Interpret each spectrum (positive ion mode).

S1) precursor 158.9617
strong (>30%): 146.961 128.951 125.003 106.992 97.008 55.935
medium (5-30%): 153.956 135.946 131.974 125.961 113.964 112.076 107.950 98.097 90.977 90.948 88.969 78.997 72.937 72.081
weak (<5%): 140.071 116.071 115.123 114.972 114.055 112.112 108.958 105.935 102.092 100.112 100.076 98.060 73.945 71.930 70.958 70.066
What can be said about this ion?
Reads as inorganic or metal-containing ion. Retention time: 237 s.

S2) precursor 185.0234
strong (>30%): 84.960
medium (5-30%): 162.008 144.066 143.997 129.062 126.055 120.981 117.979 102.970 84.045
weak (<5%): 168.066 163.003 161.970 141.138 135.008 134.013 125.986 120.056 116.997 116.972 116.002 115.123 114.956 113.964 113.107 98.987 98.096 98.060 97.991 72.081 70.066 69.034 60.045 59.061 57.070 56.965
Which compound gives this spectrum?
Probably not a sample metabolite as such: calcium adduct ion, CaC5H9N2O3+. Retention time: 262 s.

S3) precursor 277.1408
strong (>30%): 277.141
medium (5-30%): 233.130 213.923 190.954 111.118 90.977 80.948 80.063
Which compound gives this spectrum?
Ion formula C14H22NaO4+; adduct and structure open. Another ion of the same compound would help confirm this. Retention time: 251 s.

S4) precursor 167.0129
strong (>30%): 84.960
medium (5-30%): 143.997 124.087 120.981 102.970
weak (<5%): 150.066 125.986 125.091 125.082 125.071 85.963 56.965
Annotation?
Reads as inorganic or metal-containing ion. Retention time: 241 s.

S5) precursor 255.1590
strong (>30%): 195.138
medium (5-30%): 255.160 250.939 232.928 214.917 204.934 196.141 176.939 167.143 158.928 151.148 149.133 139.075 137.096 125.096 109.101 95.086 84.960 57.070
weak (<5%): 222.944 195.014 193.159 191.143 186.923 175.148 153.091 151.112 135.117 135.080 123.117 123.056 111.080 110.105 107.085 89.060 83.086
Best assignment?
C14H23O4+; most likely C14H22O4 as [M+H]+. No structure assigned. Retention time: 249 s.
Annotated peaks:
- m/z 57.070 C4H9+ loss of C10H14O4
- m/z 95.086 C7H11+ loss of C7H12O4
- m/z 109.101 C8H13+ loss of C6H10O4
- m/z 125.096 C8H13O+ loss of C6H10O3
- m/z 137.096 C9H13O+ loss of C5H10O3
- m/z 139.075 C8H11O2+ loss of C6H12O2
- m/z 149.133 C11H17+ loss of C3H6O4
- m/z 151.148 C11H19+ loss of C3H4O4
- m/z 167.143 C11H19O+ loss of C3H4O3
- m/z 191.143 C13H19O+ loss of CH2O2 + H2O
- m/z 193.159 C13H21O+ loss of CH2O3
- m/z 195.138 C12H19O2+ loss of C2H4O2
- m/z 255.160 precursor

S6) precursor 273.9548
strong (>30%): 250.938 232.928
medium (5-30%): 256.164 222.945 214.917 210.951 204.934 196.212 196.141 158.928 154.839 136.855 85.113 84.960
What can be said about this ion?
Reads as inorganic or metal-containing ion. Retention time: 253 s.

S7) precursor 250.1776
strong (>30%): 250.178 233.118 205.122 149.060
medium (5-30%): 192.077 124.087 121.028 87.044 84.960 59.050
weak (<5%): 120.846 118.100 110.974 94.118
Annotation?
Tentative composition C13H25NNaO2+. Another ion of the same compound would help confirm this. Much of the strong signal is not assigned to this ion. Retention time: 239 s.

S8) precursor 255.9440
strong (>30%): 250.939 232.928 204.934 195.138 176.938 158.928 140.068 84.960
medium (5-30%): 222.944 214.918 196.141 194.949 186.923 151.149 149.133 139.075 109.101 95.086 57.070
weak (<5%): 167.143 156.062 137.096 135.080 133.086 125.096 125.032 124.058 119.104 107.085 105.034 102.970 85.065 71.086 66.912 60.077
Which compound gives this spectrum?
Reads as inorganic or metal-containing ion. Retention time: 256 s.

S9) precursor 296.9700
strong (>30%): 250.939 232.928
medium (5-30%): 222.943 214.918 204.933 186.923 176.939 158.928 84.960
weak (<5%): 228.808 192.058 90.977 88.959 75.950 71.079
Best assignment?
Reads as inorganic or metal-containing ion. Retention time: 248 s.

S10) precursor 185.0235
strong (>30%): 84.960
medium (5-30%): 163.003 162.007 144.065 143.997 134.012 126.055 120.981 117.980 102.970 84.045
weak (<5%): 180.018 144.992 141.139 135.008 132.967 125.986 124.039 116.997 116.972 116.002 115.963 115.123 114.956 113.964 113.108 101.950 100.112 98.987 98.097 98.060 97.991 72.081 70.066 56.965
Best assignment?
Probably not a sample metabolite as such: calcium adduct ion, CaC5H9N2O3+. Retention time: 242 s.

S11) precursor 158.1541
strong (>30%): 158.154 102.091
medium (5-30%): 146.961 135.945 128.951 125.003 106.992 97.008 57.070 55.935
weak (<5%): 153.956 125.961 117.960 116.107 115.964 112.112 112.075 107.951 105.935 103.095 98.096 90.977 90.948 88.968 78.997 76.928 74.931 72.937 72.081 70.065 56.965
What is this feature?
C9H20NO+; most likely C9H19NO as [M+H]+. No structure assigned. Retention time: 240 s.

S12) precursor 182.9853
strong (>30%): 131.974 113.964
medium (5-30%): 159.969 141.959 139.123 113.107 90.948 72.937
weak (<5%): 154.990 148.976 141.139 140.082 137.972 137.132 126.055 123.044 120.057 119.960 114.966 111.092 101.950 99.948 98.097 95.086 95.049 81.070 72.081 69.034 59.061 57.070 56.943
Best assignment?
Reads as inorganic or metal-containing ion. Retention time: 261 s.

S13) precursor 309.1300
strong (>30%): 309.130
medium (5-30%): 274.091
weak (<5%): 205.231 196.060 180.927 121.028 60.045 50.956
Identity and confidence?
Tentative composition C14H22NaO6+. Another ion of the same compound would help confirm this. Retention time: 257 s.

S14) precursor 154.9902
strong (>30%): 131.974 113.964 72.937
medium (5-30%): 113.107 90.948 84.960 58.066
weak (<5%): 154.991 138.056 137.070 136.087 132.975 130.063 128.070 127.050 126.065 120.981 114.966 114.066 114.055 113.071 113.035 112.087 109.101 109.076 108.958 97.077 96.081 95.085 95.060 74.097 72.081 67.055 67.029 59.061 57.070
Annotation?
Reads as inorganic or metal-containing ion. Retention time: 259 s.

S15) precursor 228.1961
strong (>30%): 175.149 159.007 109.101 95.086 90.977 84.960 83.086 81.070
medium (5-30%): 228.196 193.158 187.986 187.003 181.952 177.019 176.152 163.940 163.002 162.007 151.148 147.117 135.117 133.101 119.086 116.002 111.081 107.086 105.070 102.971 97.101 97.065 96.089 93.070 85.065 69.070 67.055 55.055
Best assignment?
Tentative composition C13H26NO2+. Retention time: 250 s.
Annotated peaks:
- m/z 55.055 C4H7+ loss of C9H19NO2
- m/z 67.055 C5H7+ loss of C8H19NO2
- m/z 69.070 C5H9+ loss of C8H17NO2
- m/z 81.070 C6H9+ loss of C7H17NO2
- m/z 83.086 C6H11+ loss of C7H15NO2
- m/z 85.065 C5H9O+ loss of C8H17NO
- m/z 93.070 C7H9+ loss of C6H17NO2
- m/z 95.086 C7H11+ loss of C6H15NO2
- m/z 97.065 C6H9O+ loss of C7H17NO
- m/z 97.101 C7H13+ loss of C6H13NO2
- m/z 105.070 C8H9+ loss of C5H17NO2
- m/z 107.086 C8H11+ loss of C5H15NO2
- m/z 109.101 C8H13+ loss of C5H13NO2
- m/z 111.081 C7H11O+ loss of C6H15NO
- m/z 119.086 C9H11+ loss of C4H15NO2
- m/z 133.101 C10H13+ loss of C3H13NO2
- m/z 135.117 C10H15+ loss of C3H11NO2
- m/z 147.117 C11H15+ loss of C2H11NO2
- m/z 151.148 C11H19+ loss of C2H7NO2
- m/z 175.149 C13H19+ loss of 2 H2O + NH3
- m/z 193.158 C13H21O+ loss of H2O + NH3
- m/z 228.196 precursor

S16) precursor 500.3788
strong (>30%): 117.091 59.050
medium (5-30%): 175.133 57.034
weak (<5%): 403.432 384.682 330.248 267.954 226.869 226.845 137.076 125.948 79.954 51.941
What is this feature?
[M+NH4]+ of C24H50O9, probably PPG (8), CC(O)COC(C)COC(C)COC(C)COC(C)COC(C)COC(C)COC(C)CO. Retention time: 238 s.
Annotated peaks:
- m/z 57.034 C3H5O+
- m/z 59.050 C3H7O+
- m/z 117.091 C6H13O2+
- m/z 175.133 C9H19O3+
Ranked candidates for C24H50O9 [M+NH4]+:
- PPG (8), CC(O)COC(C)COC(C)COC(C)COC(C)COC(C)COC(C)COC(C)CO, p=0.71
- CC(O)COC(C)COC(C)COC(C)COCC(C)OCC(C)OCC(C)OCC(C)O, p=0.06
- something else, p=0.23

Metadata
MS platform: Q Exactive
Study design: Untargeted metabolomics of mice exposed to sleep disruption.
Run type: blank
Method: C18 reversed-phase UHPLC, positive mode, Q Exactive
Study: ONR MouseStudy
Keywords: Sleep disruption
Accession: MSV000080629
